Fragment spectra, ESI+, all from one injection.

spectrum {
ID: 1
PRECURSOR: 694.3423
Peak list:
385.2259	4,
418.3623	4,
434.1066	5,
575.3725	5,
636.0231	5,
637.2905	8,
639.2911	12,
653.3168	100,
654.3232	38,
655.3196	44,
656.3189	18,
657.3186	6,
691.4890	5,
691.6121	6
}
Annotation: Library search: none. Formula candidates: C35H52NO13+ (score 0.15, explains 73%). Retention time: 13.0 min.

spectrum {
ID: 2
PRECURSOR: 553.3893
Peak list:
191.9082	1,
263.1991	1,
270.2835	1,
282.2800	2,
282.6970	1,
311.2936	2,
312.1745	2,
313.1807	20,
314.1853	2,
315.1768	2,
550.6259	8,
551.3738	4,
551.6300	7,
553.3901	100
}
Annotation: Ion formula probably C30H58NaO5S+. Retention time: 11.4 min.

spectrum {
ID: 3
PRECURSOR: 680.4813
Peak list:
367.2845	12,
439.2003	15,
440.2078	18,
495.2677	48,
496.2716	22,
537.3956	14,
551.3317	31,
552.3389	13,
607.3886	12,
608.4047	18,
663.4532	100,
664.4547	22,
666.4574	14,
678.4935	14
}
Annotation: [M+NH4]+ of C42H63O4P, probably Tris(2,4-di-tert-butylphenyl)phosphate, CC(C)(C)c1ccc(OP(=O)(Oc2ccc(C(C)(C)C)cc2C(C)(C)C)Oc2ccc(C(C)(C)C)cc2C(C)(C)C)c(C(C)(C)C)c1. Retention time: 12.8 min.
Peak assignments: 663.4532: C42H64O4P+ (NH3 lost); 607.3886: C38H56O4P+ (C4H11N lost); 551.3317: C34H48O4P+; 495.2677: C30H40O4P+
Chance of each structure for C42H63O4P [M+NH4]+: 82% Tris(2,4-di-tert-butylphenyl)phosphate, CC(C)(C)c1ccc(OP(=O)(Oc2ccc(C(C)(C)C)cc2C(C)(C)C)Oc2ccc(C(C)(C)C)cc2C(C)(C)C)c(C(C)(C)C)c1; 18% not listed

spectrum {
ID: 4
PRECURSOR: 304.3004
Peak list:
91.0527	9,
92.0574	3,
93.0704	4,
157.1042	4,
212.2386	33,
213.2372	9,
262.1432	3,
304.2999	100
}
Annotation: The ion is C21H38N+. This scan alone may not settle the call. Retention time: 12.4 min.
Peak assignments: 304.2999: C21H38N+ (precursor); 212.2386: C14H30N+ (C7H8 lost); 93.0704: C7H9+

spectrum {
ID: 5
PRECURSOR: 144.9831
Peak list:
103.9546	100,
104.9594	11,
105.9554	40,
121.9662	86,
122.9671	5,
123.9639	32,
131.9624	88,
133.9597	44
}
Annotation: Reads as inorganic or metal-containing ion. Retention time: 11.6 min.

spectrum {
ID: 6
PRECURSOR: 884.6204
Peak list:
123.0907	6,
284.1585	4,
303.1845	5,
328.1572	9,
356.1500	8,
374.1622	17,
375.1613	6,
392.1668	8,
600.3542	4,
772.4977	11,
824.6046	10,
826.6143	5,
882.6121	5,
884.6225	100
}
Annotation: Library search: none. Formula: undetermined. Losses from the precursor: C2H4O2 to 824.6046. Retention time: 12.3 min.

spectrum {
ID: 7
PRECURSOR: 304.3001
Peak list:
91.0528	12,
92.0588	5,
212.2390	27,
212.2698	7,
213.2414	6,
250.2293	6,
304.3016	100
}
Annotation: [M]+ of C21H38N; probably Benzododecinium, CCCCCCCCCCCC[N+](C)(C)Cc1ccccc1 or a near isomer. Retention time: 13.5 min.

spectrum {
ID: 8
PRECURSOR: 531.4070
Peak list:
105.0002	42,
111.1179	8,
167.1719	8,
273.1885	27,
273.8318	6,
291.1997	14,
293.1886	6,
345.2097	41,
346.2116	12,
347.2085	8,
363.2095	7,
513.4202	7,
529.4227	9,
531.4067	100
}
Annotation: [M+H]+ of C30H58O5S; probably CCCCCCCCCCCCOC(=O)CCSCCC(=O)OCCCCCCC(O)CCCCC or a near isomer. Likely class: Carboxylic acids and derivatives. Retention time: 11.5 min.
Peak assignments: 531.4067: C30H59O5S+ (precursor); 345.2097: C18H33O4S+; 291.1997: C15H31O3S+; 273.1885: C15H29O2S+; 111.1179: C8H15+; 105.0002: C3H5O2S+
Chance of each structure for C30H58O5S [M+H]+: 30% Didodecyl 3,3'-sulphinylbispropionate, CCCCCCCCCCCCOC(=O)CC[S+]([O-])CCC(=O)OCCCCCCCCCCCC; 28% CCCCCCCCCCCCOC(=O)CCSCCC(=O)OCCCCCCC(O)CCCCC; 5% CCCCCCCCCCCCOC(=O)CCSCC(O)C(=O)OCCCCCCCCCCCC; 37% not listed

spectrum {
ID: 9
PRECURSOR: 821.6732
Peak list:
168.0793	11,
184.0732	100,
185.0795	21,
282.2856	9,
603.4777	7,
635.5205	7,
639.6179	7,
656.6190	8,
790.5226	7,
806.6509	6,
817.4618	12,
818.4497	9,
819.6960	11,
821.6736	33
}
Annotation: Ion formula probably C45H94N2O8P+. Retention time: 14.2 min.
Peak assignments: 821.6736: C45H94N2O8P+ (precursor); 656.6190: C40H82NO5+; 603.4777: C34H68O6P+; 184.0732: C5H15NO4P+; 168.0793: C5H15NO3P+

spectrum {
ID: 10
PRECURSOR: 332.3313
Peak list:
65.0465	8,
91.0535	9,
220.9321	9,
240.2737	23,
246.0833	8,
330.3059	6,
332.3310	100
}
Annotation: The ion is C23H42N+. Retention time: 14.1 min.

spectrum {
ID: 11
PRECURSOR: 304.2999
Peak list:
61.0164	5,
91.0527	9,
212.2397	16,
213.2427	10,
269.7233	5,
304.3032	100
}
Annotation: The ion is C21H38N+. This scan alone may not settle the call. Retention time: 14.0 min.

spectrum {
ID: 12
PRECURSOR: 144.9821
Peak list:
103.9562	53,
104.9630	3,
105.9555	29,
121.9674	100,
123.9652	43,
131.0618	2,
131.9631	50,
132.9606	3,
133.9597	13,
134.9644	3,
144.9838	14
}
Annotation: Reads as inorganic or metal-containing ion. Retention time: 12.8 min.

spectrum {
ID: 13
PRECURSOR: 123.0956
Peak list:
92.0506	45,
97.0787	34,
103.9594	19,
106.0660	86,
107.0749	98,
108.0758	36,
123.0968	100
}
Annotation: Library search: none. Formula: undetermined. Retention time: 14.0 min.

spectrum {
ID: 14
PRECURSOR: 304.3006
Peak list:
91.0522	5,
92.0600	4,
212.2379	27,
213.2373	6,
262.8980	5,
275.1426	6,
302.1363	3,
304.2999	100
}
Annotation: The ion is C21H38N+. This scan alone may not settle the call. Retention time: 12.9 min.

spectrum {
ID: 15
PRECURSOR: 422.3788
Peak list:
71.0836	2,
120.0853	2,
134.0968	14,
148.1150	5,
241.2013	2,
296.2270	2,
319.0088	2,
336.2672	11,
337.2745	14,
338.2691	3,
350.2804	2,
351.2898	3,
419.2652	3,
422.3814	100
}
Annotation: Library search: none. Formula candidates: C30H48N+ (score 0.44, explains 35%). Low-mass fragments fit 134.0968 C9H12N+. Retention time: 11.9 min.

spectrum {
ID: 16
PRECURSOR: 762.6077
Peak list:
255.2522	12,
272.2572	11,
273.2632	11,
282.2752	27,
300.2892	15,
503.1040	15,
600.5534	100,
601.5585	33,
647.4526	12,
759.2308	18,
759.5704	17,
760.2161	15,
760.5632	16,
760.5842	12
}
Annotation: Likely the lipid HexCer 36:0;O4 (C42H83NO10, [M+H]+). Retention time: 11.6 min.

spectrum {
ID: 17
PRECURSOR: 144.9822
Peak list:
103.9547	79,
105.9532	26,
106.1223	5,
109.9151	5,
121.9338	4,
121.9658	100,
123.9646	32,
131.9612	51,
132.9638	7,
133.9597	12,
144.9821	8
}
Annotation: Reads as inorganic or metal-containing ion. Retention time: 13.2 min.

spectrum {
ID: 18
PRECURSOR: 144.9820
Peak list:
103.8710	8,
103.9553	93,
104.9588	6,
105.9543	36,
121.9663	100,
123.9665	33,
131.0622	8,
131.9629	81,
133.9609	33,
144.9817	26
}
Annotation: Reads as inorganic or metal-containing ion. Retention time: 13.7 min.

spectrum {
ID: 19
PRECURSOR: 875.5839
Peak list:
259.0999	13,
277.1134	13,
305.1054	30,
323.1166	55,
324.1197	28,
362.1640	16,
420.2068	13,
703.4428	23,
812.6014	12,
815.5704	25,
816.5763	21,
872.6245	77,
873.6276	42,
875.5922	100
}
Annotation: Ion formula probably C48H84NaO12+. Retention time: 12.1 min.

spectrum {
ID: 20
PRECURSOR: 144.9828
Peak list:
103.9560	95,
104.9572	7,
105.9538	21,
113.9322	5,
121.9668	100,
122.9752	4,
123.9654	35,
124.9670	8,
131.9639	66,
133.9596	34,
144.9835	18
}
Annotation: Reads as inorganic or metal-containing ion. Retention time: 12.1 min.

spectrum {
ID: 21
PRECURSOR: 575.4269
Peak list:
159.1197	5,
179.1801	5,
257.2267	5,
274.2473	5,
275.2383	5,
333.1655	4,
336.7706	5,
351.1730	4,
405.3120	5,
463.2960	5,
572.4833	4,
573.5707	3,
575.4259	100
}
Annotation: Ion formula probably C33H60NaO6+. This scan alone may not settle the call. Retention time: 11.9 min.

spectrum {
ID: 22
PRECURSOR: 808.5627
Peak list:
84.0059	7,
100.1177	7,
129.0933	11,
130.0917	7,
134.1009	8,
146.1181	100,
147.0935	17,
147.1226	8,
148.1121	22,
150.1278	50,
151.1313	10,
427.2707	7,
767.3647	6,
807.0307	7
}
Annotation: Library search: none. Formula: undetermined. Low-mass fragments fit 150.1278 C10H16N+, 148.1121 C10H14N+. Retention time: 12.7 min.

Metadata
Source: Tunicata
Instrument: Bruker Maxis qTOF
Preparation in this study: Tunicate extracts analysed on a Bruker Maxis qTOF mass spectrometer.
Method: Bruker Maxis qTOF
Material: tunicate extract
Setting: South Africa marine collection
Title: South African Tunicate Collection
